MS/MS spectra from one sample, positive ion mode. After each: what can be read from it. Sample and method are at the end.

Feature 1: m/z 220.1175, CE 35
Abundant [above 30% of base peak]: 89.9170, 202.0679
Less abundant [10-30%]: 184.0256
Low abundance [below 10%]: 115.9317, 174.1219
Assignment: Tentative composition C9H18NO5+. A better scan would help confirm this. Much of the strong signal is not assigned to this ion. Observed at 30.0 min.

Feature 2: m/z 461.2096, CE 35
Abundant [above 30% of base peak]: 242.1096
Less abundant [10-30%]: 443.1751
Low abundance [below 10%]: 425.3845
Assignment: Ranked ion formulas (unconfirmed): C24H33N2O5S+ (85% of fragment height). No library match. Observed at 30.0 min.

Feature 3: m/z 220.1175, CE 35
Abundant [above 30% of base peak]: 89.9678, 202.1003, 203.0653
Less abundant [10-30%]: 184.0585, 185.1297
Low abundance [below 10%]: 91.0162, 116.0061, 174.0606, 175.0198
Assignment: Tentative composition C9H18NO5+. Much of the strong signal is not assigned to this ion. Observed at 30.0 min.

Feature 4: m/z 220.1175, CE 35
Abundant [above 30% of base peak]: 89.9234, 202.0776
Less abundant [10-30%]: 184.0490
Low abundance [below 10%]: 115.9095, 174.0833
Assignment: Tentative composition C9H18NO5+. Much of the strong signal is not assigned to this ion. Observed at 30.0 min.

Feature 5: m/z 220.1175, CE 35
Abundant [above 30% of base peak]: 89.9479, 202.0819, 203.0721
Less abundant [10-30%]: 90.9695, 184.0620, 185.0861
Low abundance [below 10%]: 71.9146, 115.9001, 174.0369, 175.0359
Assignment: Tentative composition C9H18NO5+. A better scan would help confirm this. Much of the strong signal is not assigned to this ion. Observed at 30.0 min.

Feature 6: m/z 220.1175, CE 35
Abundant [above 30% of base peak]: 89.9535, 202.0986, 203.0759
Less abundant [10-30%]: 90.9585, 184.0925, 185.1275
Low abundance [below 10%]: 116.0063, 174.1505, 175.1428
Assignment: Tentative composition C9H18NO5+. A better scan would help confirm this. Much of the strong signal is not assigned to this ion. Observed at 30.1 min.

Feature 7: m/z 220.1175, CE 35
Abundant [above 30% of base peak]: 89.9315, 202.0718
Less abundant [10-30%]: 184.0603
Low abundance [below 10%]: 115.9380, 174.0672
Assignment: Tentative composition C9H18NO5+. A better scan would help confirm this. Much of the strong signal is not assigned to this ion. Observed at 30.1 min.

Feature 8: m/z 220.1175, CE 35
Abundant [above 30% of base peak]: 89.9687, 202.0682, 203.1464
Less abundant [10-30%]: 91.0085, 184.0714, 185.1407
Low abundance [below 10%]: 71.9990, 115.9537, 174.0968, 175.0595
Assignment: Tentative composition C9H18NO5+. A better scan would help confirm this. Much of the strong signal is not assigned to this ion. Observed at 30.1 min.

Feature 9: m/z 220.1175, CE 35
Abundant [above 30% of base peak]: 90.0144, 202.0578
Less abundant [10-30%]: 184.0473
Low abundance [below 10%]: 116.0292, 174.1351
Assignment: Tentative composition C9H18NO5+. Much of the strong signal is not assigned to this ion. Observed at 30.1 min.

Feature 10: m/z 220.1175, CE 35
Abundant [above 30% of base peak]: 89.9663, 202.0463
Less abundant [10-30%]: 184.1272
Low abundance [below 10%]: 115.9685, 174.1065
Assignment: Tentative composition C9H18NO5+. Much of the strong signal is not assigned to this ion. Observed at 30.2 min.

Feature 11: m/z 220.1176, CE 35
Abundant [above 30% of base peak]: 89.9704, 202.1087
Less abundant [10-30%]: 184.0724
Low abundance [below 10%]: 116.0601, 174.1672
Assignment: Tentative composition C9H18NO5+. Observed at 30.2 min.

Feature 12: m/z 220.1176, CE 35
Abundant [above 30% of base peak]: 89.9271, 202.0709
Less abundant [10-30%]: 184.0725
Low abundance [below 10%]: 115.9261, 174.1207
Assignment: Tentative composition C9H18NO5+. A better scan would help confirm this. Much of the strong signal is not assigned to this ion. Observed at 30.2 min.

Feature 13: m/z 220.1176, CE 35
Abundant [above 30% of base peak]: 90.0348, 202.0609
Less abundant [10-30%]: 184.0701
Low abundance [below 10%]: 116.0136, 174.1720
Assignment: Tentative composition C9H18NO5+. A better scan would help confirm this. Much of the strong signal is not assigned to this ion. Observed at 30.3 min.

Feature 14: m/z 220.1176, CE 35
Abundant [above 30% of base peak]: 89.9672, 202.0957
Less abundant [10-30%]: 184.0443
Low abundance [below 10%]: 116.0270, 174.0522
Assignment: Tentative composition C9H18NO5+. A better scan would help confirm this. Much of the strong signal is not assigned to this ion. Observed at 30.3 min.

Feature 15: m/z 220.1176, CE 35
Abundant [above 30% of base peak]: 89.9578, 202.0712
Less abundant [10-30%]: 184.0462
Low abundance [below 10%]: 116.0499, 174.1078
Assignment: Tentative composition C9H18NO5+. Much of the strong signal is not assigned to this ion. Observed at 30.4 min.

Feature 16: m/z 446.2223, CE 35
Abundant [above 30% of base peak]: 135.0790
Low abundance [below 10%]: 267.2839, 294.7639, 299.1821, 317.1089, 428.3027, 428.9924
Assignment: No formula scored well. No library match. Observed at 30.9 min.

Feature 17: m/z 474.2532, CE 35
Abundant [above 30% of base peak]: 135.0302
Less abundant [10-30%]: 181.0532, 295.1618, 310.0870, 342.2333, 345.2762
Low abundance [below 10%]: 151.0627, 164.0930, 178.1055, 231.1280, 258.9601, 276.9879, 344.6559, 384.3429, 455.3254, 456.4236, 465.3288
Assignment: By mass alone: 164.0930 C7H10N5+, 135.0302 C5H3N4O+. No formula scored well. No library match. Observed at 31.2 min.

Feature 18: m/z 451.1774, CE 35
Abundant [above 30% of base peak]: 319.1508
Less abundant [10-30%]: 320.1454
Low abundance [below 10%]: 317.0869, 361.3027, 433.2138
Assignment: Ranked ion formulas (unconfirmed): C22H26F3N4OS+ (70% of fragment height); C25H25F2N4S+ (70% of fragment height). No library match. Observed at 31.2 min.

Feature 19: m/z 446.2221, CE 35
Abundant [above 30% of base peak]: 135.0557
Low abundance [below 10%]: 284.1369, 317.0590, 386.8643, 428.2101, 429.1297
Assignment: No formula scored well. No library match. Observed at 31.2 min.

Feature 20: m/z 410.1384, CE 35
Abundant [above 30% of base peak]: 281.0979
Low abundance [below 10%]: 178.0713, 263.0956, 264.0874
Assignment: Ranked ion formulas (unconfirmed): C18H24N3O6S+ (84% of fragment height). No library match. Observed at 31.4 min.

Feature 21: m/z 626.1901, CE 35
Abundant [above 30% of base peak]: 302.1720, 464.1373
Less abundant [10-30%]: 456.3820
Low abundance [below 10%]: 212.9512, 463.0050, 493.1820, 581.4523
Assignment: Precursor loses C6H10O5 to 464.1373. Ranked ion formulas (unconfirmed): C22H37NNaO18+ (48% of fragment height). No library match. Observed at 31.4 min.

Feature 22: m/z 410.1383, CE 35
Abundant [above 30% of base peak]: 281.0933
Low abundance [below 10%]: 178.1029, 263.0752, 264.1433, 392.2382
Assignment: Ranked ion formulas (unconfirmed): C18H24N3O6S+ (87% of fragment height). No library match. Observed at 31.4 min.

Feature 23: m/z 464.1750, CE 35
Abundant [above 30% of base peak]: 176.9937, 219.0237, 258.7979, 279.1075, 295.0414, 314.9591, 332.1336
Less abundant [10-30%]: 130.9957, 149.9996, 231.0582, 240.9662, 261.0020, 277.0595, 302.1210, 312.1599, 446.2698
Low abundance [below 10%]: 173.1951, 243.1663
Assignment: Precursor loses C5H8O4 to 332.1336, C6H10O5 to 302.1210. No formula scored well. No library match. Observed at 31.5 min.

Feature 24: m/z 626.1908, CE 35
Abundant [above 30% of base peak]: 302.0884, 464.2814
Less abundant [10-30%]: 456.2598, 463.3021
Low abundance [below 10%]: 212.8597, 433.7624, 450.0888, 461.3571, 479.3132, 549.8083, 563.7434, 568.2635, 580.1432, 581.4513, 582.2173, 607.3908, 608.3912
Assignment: Tentative composition C22H37NNaO18+. Much of the strong signal is not assigned to this ion. Observed at 31.5 min.

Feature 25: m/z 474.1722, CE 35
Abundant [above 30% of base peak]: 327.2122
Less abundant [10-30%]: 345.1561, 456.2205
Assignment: Ranked ion formulas (unconfirmed): C28H28NO4S+ (69% of fragment height). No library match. Observed at 31.7 min.

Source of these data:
Listed for the study as a whole: Petroselinum crispum, blank sample
Mass spectrometer: LTQ-FT (Thermo Fisher Scientific)
Sample metadata: tissue: root; cultivar: Paramount; organism: Petroselinum crispum; treatment: cultivation shelf grown, 34S labeled
Data set: LC-MS analysis of parsley
Repository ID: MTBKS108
